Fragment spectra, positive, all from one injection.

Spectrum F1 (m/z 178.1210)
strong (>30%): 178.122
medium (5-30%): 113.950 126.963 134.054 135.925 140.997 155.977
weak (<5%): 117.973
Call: Ion formula probably C11H16NO+. This scan alone may not settle the call. Retention time: 579 s.

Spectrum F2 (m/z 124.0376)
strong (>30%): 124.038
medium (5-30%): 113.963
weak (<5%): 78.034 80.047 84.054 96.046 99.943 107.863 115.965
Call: Precursor loses CO2 to 80.047. Retention time: 577 s.

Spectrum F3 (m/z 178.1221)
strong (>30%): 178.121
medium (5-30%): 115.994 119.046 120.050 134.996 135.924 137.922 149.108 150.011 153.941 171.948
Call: Ion formula probably C11H16NO+. This scan alone may not settle the call. Retention time: 580 s.

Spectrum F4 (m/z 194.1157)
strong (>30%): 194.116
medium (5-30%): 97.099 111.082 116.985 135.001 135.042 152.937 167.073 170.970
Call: Composition C11H16NO2+; not identified further. This scan alone may not settle the call. Retention time: 601 s.

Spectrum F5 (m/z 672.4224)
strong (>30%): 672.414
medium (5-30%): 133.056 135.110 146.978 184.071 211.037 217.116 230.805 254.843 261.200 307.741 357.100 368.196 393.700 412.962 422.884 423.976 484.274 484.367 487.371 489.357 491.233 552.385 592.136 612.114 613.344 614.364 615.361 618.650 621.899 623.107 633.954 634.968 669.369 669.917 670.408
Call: A weak lead: PC 25:1;O, C33H64NO9P, [M+Na]+. Retention time: 584 s.

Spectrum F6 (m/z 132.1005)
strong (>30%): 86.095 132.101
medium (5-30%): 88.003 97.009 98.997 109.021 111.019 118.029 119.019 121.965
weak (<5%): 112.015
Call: Precursor loses CH2O2 to 86.095. Retention time: 579 s.

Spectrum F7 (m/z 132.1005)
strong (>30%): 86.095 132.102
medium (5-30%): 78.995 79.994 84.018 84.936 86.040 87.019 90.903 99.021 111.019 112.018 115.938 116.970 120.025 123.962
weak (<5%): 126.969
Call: Precursor loses CH2O2 to 86.095. Retention time: 578 s.

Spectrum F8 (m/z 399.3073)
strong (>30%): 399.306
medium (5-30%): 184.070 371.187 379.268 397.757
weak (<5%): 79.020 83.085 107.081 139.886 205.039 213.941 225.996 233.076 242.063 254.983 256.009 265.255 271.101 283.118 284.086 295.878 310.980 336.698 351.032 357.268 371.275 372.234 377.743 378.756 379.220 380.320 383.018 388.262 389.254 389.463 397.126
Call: Precursor loses C2H4 to 371.275. Retention time: 593 s.

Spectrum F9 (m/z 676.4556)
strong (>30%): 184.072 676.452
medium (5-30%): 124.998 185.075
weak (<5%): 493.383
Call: C35H67NO9P+; most likely C35H66NO9P as [M+H]+. No structure assigned. Likely class: Glycerophospholipids. Confidence 0.79. Retention time: 589 s.
Annotated peaks: 676.452 C35H67NO9P+ precursor; 493.383 C30H53O5+; 184.072 C5H15NO4P+; 124.998 C2H6O4P+

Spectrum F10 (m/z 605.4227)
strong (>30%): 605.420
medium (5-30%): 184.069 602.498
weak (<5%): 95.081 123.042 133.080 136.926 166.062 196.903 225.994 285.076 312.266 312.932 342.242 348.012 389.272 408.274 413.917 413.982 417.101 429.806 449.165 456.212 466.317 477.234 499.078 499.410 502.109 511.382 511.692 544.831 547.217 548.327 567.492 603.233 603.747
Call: Ion formula probably C30H62NaO10+. Another ion of the same compound would help confirm this. Retention time: 559 s.

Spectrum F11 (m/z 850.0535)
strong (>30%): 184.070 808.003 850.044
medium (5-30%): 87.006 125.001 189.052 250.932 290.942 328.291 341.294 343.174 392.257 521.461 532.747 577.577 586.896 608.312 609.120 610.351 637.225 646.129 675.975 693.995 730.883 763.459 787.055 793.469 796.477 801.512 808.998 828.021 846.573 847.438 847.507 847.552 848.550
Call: Precursor loses C3H6 to 808.003. Retention time: 605 s.

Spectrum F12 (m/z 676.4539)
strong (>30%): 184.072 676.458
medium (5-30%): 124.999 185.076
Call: C35H67NO9P+; most likely C35H66NO9P as [M+H]+. No structure assigned. Likely class: Glycerophospholipids. This scan alone may not settle the call. Confidence 0.81. Retention time: 590 s.
Annotated peaks: 184.072 C5H15NO4P+; 124.999 C2H6O4P+

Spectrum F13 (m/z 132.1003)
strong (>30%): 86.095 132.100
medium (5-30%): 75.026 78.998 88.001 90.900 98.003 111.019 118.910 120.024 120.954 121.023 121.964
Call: Precursor loses CH2O2 to 86.095. Retention time: 575 s.

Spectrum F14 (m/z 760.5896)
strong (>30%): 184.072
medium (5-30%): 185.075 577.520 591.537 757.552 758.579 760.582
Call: C42H83NO8P+; most likely C42H82NO8P as [M+H]+. No structure assigned. Likely class: Glycerophospholipids. Confidence 0.94. Retention time: 603 s.
Annotated peaks: 591.537 C41H69NO+•; 184.072 C5H15NO4P+

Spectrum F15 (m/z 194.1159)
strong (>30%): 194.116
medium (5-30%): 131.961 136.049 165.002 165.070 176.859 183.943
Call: Ion formula probably C11H16NO2+. This scan alone may not settle the call. Retention time: 602 s.

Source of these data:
Source: Mus musculus
Acquired on: maXis
Health: autism spectrum disorder model
Study: CalTech murine model autism study 1st set
MassIVE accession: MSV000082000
